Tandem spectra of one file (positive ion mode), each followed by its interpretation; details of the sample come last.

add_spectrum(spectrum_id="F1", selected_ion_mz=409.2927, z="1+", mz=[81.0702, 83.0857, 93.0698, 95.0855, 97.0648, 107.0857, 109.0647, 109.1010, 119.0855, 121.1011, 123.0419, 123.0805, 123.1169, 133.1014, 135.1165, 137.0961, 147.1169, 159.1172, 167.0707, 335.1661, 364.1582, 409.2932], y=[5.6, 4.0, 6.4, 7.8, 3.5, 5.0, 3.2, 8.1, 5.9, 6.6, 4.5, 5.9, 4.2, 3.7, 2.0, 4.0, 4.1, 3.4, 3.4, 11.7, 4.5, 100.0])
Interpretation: By mass alone: 123.0805 C8H11O+, 121.1011 C9H13+, 119.0855 C9H11+, 109.1010 C8H13+, 107.0857 C8H11+, 95.0855 C7H11+, 93.0698 C7H9+, 81.0702 C6H9+. No confident formula. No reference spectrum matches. Retention time: 809 s.

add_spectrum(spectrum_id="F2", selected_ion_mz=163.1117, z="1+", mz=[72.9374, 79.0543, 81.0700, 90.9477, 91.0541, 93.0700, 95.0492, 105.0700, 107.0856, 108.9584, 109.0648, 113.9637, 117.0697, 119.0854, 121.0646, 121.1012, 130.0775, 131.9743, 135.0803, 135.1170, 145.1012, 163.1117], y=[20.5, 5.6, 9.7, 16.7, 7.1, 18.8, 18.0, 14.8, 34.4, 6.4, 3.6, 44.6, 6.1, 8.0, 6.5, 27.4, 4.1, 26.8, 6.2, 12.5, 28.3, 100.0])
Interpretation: Losses from the precursor: H2O to 145.1012, CO to 135.1170, C2H2O to 121.1012, C5H8 to 95.0492. Fragments: 145.1012 C11H13+, 121.1012 C9H13+, 107.0856 C8H11+, 105.0700 C8H9+, 95.0492 C6H7O+, 93.0700 C7H9+. Composition C11H15O+; not identified further. Retention time: 853 s.
Possible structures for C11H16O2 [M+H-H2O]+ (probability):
  Dihydroactinidiolide, CC1(C)CCCC2(C)OC(=O)C=C12, p=23%
  something else, p=77%

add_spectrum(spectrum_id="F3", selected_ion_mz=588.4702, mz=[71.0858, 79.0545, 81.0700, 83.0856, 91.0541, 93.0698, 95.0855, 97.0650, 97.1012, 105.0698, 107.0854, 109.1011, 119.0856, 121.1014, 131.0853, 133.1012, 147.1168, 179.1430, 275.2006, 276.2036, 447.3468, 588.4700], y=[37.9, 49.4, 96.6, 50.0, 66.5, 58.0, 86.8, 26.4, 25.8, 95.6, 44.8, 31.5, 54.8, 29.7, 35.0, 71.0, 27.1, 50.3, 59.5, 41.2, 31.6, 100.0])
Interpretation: By mass alone: 133.1012 C10H13+, 119.0856 C9H11+, 105.0698 C8H9+, 95.0855 C7H11+, 93.0698 C7H9+, 91.0541 C7H7+, 83.0856 C6H11+, 81.0700 C6H9+. Possible markers: 91.0541 (benzyl or tropylium). No confident formula. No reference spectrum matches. Retention time: 863 s.

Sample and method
Sample origin: Solanum lycopersicum
Mass spectrometer: Q Exactive
Run details: extract: methanol-water (1:1); material: Seedling; method: Scherzo column, positive ESI, Q Exactive; time: 1 days post planting
Dataset: Tomato Endophyte Positive Mode
Repository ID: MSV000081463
